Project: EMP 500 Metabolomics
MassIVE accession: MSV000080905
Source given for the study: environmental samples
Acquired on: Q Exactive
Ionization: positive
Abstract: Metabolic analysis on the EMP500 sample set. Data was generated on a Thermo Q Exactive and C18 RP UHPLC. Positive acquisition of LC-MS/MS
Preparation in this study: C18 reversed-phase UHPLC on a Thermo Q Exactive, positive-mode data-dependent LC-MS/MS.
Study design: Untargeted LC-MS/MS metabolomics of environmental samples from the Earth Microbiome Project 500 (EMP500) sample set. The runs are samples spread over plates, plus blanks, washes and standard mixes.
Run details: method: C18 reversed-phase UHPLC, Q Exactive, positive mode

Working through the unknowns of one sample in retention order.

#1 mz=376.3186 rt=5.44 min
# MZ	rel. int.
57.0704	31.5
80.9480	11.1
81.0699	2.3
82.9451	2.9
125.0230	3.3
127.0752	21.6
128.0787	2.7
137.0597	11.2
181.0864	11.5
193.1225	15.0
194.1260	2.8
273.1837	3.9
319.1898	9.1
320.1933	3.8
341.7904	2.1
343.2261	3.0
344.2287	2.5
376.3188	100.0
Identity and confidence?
Composition C22H43NNaO2+; not identified further. This ion alone may not settle the call.

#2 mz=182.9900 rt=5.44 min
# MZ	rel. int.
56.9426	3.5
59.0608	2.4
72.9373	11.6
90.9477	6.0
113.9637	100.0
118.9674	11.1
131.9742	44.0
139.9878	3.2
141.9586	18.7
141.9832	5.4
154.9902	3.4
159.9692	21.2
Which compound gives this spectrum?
Likely inorganic or metal-containing ion. Confidence 0.80.

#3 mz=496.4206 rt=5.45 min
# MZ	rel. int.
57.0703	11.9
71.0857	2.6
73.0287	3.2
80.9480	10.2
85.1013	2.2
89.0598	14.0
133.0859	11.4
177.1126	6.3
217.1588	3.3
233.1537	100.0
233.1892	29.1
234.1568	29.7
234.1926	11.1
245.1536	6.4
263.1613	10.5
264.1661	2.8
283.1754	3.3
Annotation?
C26H58NO7+; most likely C26H54O7 as [M+NH4]+. No structure assigned. This scan alone may not settle the call. Confidence 0.85.
Chance of each structure for C26H54O7 [M+NH4]+: 3,6,9,12,15,18-Hexaoxadotriacontan-1-ol, CCCCCCCCCCCCCCOCCOCCOCCOCCOCCOCCO (30%) | CCCCCCCCCCCCC(C)OCCOCCOCCOCCOCCOCCO (in silico) (6%) | not listed (64%)
Annotated peaks: 57.0703 = C4H9+ | 233.1537 = C15H21O2+ | 233.1892 = C16H25O+

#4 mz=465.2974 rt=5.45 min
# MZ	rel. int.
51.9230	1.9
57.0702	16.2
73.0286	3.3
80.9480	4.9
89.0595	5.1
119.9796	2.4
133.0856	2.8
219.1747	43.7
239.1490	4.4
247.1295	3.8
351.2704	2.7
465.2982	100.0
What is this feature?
Best ion formula, uncertain: C28H42NaO4+. Confidence 0.62.
Annotated peaks: 57.0702 = C4H9+ | 73.0286 = C3H5O2+ | 219.1747 = C15H23O+ | 247.1295 = C13H20NaO3+ | 465.2982 = precursor

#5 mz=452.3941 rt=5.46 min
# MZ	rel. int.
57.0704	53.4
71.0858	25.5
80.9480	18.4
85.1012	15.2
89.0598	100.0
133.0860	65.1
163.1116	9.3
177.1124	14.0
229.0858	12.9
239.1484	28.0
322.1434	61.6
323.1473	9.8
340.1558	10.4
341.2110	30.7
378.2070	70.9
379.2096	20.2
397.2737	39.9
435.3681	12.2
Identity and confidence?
Best ion formula, uncertain: C24H54NO6+. Confidence 0.64.
Chance of each structure for C24H50O6 [M+NH4]+: CCCCCCCCCCCCCCOCCOCCOCCOCCOCCO (38%) | not listed (62%)
Annotated peaks: 57.0704 = C4H9+ | 71.0858 = C5H11+ | 85.1012 = C6H13+ | 163.1116 = C11H15O+ | 239.1484 = C10H23O6+ | 435.3681 = C24H51O6+ (NH3 lost)

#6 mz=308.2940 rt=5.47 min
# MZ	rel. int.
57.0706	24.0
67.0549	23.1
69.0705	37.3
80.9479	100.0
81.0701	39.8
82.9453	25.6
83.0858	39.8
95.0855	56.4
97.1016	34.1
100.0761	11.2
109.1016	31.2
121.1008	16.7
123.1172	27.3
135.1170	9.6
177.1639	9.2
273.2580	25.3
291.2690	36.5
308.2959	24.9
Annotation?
Composition C20H38NO+; not identified further. This scan alone may not settle the call. Confidence 0.96.
Annotated peaks: 57.0706 = C4H9+ | 67.0549 = C5H7+ | 69.0705 = C5H9+ | 81.0701 = C6H9+ | 83.0858 = C6H11+ | 95.0855 = C7H11+ | 97.1016 = C7H13+ | 100.0761 = C5H10NO+ | 109.1016 = C8H13+ | 121.1008 = C9H13+ | 123.1172 = C9H15+ | 135.1170 = C10H15+ | 177.1639 = C13H21+ | 273.2580 = C20H33+ (H2O + NH3 lost) | 291.2690 = C20H35O+ (NH3 lost) | 308.2959 = precursor

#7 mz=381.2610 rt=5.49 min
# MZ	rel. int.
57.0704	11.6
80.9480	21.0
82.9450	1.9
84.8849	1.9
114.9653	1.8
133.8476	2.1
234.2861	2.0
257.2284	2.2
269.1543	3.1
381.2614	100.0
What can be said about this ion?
Best ion formula, uncertain: C20H38NaO5+. This ion alone may not settle the call.

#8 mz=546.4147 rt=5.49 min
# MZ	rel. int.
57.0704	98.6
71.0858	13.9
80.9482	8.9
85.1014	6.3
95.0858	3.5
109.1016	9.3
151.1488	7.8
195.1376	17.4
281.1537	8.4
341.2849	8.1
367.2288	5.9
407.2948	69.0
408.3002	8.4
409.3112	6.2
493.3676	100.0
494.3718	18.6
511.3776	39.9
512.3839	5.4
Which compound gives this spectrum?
C33H56NO5+; most likely C33H52O5 as [M+NH4]+. No structure assigned. Confidence 0.84.
Annotated peaks: 57.0704 = C4H9+ | 71.0858 = C5H11+ | 85.1014 = C6H13+ | 109.1016 = C8H13+ | 151.1488 = C11H19+ | 195.1376 = C12H19O2+ | 281.1537 = C19H21O2+ | 341.2849 = C24H37O+ | 493.3676 = C33H49O3+ (2 H2O + NH3 lost) | 511.3776 = C33H51O4+ (H2O + NH3 lost)

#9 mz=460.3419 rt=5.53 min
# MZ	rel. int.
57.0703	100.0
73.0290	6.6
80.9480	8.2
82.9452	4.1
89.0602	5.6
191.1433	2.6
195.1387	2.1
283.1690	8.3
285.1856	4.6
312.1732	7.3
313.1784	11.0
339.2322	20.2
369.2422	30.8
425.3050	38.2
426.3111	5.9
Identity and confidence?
C28H46NO4+; most likely C28H42O4 as [M+NH4]+. No structure assigned. Confidence 0.87.
Annotated peaks: 57.0703 = C4H9+ | 73.0290 = C3H5O2+ | 285.1856 = C19H25O2+ | 425.3050 = C28H41O3+ (H2O + NH3 lost)

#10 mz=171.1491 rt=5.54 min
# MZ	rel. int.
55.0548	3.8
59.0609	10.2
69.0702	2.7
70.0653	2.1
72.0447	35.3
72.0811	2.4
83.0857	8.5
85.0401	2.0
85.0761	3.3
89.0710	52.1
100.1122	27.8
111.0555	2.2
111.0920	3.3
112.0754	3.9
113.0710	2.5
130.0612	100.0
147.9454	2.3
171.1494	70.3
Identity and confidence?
C9H19N2O+; most likely C9H18N2O as [M+H]+. No structure assigned. Confidence 0.90.
Chance of each structure for C9H18N2O [M+H]+: 3-amino-N-cyclohexylpropanamide, NCCC(=O)NC1CCCCC1 (21%) | 3-amino-N-(1-methylcyclopentyl)propanamide, CC1(NC(=O)CCN)CCCC1 (5%) | 2-amino-N-cyclohexylpropanamide, CC(N)C(=O)NC1CCCCC1 (3%) | 3-Cyclohexyl-1,1-dimethylurea, CN(C)C(=O)NC1CCCCC1 (3%) | not listed (68%)
Annotated peaks: 59.0609 = C2H7N2+ | 72.0447 = C3H6NO+ (C6H13N lost) | 83.0857 = C6H11+ (C3H8N2O lost) | 89.0710 = C3H9N2O+ (C6H10 lost) | 100.1122 = C6H14N+ (C3H5NO lost) | 171.1494 = precursor

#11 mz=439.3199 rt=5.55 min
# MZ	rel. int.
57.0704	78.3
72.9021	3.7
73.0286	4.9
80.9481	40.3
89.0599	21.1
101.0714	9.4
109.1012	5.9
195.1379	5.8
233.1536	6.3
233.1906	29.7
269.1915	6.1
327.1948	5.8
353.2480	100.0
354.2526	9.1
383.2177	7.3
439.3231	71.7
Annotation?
C29H43O3+; most likely C29H42O3 as [M+H]+. No structure assigned. Confidence 0.73.
Annotated peaks: 57.0704 = C4H9+ | 73.0286 = C3H5O2+ | 109.1012 = C8H13+ | 195.1379 = C12H19O2+ | 233.1536 = C15H21O2+ | 233.1906 = C16H25O+ | 327.1948 = C21H27O3+ | 353.2480 = C24H33O2+ (C5H10O lost) | 439.3231 = precursor

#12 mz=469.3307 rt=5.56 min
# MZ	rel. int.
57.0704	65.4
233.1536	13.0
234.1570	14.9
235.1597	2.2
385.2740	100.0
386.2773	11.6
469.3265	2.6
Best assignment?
C30H45O4+; most likely C30H44O4 as [M+H]+. No structure assigned. Confidence 0.74.
Annotated peaks: 57.0704 = C4H9+ | 233.1536 = C15H21O2+ | 385.2740 = C25H37O3+ (C5H8O lost) | 469.3265 = precursor

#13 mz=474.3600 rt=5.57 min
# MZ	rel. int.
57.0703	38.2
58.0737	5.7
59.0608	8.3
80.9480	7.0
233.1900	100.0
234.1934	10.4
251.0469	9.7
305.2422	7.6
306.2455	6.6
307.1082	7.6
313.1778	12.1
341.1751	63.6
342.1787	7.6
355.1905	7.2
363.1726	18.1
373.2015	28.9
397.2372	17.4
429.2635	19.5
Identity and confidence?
By mass alone: 59.0608 C2H7N2+, 57.0703 C4H9+.

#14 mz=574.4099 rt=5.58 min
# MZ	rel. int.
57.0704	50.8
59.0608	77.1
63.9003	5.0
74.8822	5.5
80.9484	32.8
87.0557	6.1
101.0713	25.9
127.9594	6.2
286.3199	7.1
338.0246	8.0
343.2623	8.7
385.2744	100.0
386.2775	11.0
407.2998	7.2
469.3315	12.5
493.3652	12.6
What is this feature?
By mass alone: 101.0713 C4H9N2O+, 87.0557 C3H7N2O+, 59.0608 C2H7N2+, 57.0704 C4H9+.

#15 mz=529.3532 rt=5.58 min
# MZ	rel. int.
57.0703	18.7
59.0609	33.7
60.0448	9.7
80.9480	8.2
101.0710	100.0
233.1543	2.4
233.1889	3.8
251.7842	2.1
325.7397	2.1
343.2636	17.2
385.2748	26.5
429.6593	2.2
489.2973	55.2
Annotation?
Composition C32H49O6+; not identified further. This ion alone may not settle the call. Some main peaks are unassigned, so the spectrum may be mixed.

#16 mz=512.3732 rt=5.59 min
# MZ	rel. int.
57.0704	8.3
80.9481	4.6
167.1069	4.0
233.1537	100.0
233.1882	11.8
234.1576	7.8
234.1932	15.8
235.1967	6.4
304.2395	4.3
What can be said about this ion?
Best ion formula, uncertain: C32H50NO4+. This ion alone may not settle the call. Confidence 0.81.
Annotated peaks: 57.0704 = C4H9+ | 167.1069 = C10H15O2+ | 233.1537 = C15H21O2+

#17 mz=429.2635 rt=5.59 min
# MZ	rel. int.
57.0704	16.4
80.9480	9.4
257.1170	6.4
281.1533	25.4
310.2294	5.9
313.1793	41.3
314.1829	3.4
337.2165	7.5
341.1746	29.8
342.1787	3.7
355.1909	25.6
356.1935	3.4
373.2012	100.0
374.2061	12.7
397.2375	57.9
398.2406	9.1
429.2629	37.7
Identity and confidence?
C26H37O5+; most likely C26H36O5 as [M+H]+. No structure assigned. Confidence 0.88.
Annotated peaks: 57.0704 = C4H9+ | 257.1170 = C16H17O3+ | 281.1533 = C19H21O2+ | 313.1793 = C20H25O3+ | 337.2165 = C23H29O2+ (C3H8O3 lost) | 341.1746 = C21H25O4+ (C5H12O lost) | 355.1909 = C22H27O4+ (C4H10O lost) | 373.2012 = C22H29O5+ (C4H8 lost) | 397.2375 = C25H33O4+ (CH4O lost) | 429.2629 = precursor

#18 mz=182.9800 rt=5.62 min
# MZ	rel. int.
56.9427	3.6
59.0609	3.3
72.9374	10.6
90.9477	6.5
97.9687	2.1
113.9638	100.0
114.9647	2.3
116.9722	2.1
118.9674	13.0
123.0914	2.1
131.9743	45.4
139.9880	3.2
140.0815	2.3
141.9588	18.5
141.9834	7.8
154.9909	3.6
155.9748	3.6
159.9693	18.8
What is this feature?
Likely inorganic or metal-containing ion. Confidence 0.80.

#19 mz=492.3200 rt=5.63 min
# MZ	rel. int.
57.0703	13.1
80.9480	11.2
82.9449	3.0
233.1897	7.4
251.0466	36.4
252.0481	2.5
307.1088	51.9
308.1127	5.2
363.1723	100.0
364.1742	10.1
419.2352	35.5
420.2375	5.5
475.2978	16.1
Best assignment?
[M+NH4]+ of C28H43O4P; best candidate, uncertain: bis(2,4-ditert-butylphenyl) hydrogen phosphate, CC(C)(C)c1ccc(OP(=O)(O)Oc2ccc(C(C)(C)C)cc2C(C)(C)C)c(C(C)(C)C)c1. Class: Organic phosphoric acids and derivatives. Confidence 0.64.
Chance of each structure for C28H43O4P [M+NH4]+: bis(2,4-ditert-butylphenyl) hydrogen phosphate, CC(C)(C)c1ccc(OP(=O)(O)Oc2ccc(C(C)(C)C)cc2C(C)(C)C)c(C(C)(C)C)c1 (64%) | bis(2,6-ditert-butylphenyl) hydrogen phosphate, CC(C)(C)c1cccc(C(C)(C)C)c1OP(=O)(O)Oc1c(C(C)(C)C)cccc1C(C)(C)C (4%) | bis(3,5-ditert-butylphenyl) hydrogen phosphate, CC(C)(C)c1cc(OP(=O)(O)Oc2cc(C(C)(C)C)cc(C(C)(C)C)c2)cc(C(C)(C)C)c1 (3%) | not listed (29%)
Annotated peaks: 57.0703 = C4H9+ | 233.1897 = C16H25O+ | 251.0466 = C12H12O4P+ | 307.1088 = C16H20O4P+ | 363.1723 = C20H28O4P+ | 419.2352 = C24H36O4P+ (C4H11N lost) | 475.2978 = C28H44O4P+ (NH3 lost)

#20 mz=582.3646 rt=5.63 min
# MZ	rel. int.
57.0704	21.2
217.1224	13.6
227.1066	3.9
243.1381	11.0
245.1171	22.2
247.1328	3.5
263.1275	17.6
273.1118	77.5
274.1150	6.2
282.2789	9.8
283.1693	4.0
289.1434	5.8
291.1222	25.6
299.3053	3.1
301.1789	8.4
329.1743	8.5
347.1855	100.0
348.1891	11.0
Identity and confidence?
C31H52NO9+; most likely C31H48O9 as [M+NH4]+. No structure assigned. This ion alone may not settle the call. Confidence 0.87.
Annotated peaks: 57.0704 = C4H9+ | 217.1224 = C14H17O2+ | 243.1381 = C16H19O2+ | 245.1171 = C15H17O3+ | 263.1275 = C15H19O4+ | 273.1118 = C16H17O4+ | 282.2789 = C18H36NO+ | 283.1693 = C19H23O2+ | 289.1434 = C17H21O4+ | 291.1222 = C16H19O5+ | 301.1789 = C19H25O3+ | 347.1855 = C20H27O5+

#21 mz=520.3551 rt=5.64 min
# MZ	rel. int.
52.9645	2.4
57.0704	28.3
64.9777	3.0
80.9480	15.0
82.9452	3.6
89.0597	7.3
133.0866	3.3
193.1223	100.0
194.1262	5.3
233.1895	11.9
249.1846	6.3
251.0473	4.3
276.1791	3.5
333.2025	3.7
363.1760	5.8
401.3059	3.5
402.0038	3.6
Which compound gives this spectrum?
Best ion formula, uncertain: C30H51NO4P+. This scan alone may not settle the call.

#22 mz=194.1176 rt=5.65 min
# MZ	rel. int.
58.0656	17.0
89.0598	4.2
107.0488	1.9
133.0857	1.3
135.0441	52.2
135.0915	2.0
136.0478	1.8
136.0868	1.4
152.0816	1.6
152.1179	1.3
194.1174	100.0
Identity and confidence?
C11H16NO2+; most likely C11H16NO2 as [M]+. No structure assigned. Confidence 0.87.
Chance of each structure for C11H16NO2 [M]+: (4-carboxyphenyl)methyl-trimethylazanium, C[N+](C)(C)Cc1ccc(C(=O)O)cc1 (57%) | (3-carboxyphenyl)methyl-trimethylazanium, C[N+](C)(C)Cc1cccc(C(=O)O)c1 (6%) | not listed (37%)
Annotated peaks: 58.0656 = C3H8N+ | 135.0441 = C8H7O2+ (C3H9N lost) | 194.1174 = precursor

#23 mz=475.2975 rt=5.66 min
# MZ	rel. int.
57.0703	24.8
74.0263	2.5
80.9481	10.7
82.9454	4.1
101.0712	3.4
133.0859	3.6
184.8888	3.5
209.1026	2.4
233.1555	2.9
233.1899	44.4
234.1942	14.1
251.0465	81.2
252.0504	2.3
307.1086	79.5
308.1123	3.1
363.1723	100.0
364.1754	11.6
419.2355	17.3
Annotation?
[M+H]+ of C28H43O4P; best candidate, uncertain: bis(2,4-ditert-butylphenyl) hydrogen phosphate, CC(C)(C)c1ccc(OP(=O)(O)Oc2ccc(C(C)(C)C)cc2C(C)(C)C)c(C(C)(C)C)c1. Class: Organic phosphoric acids and derivatives. Confidence 0.69.
Chance of each structure for C28H43O4P [M+H]+: bis(2,4-ditert-butylphenyl) hydrogen phosphate, CC(C)(C)c1ccc(OP(=O)(O)Oc2ccc(C(C)(C)C)cc2C(C)(C)C)c(C(C)(C)C)c1 (69%) | not listed (31%)
Annotated peaks: 57.0703 = C4H9+ | 233.1899 = C16H25O+ | 251.0465 = C12H12O4P+ | 307.1086 = C16H20O4P+ | 363.1723 = C20H28O4P+ | 419.2355 = C24H36O4P+ (C4H8 lost)

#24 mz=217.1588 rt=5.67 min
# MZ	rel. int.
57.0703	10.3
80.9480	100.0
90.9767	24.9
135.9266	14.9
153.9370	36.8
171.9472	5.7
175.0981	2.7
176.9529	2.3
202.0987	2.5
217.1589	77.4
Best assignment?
Composition C15H21O+; not identified further. This scan alone may not settle the call.

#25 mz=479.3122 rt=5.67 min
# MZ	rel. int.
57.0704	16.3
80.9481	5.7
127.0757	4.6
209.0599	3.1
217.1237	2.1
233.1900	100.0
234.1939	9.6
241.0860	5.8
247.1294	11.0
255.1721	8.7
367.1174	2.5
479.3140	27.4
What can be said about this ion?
Best ion formula, uncertain: C29H44NaO4+. Class: Steroids and steroid derivatives. This scan alone may not settle the call. Confidence 0.67.
Annotated peaks: 57.0704 = C4H9+ | 127.0757 = C7H11O2+ | 233.1900 = C16H25O+ | 241.0860 = C15H13O3+ | 247.1294 = C13H20NaO3+ | 255.1721 = C16H24NaO+ | 479.3140 = precursor
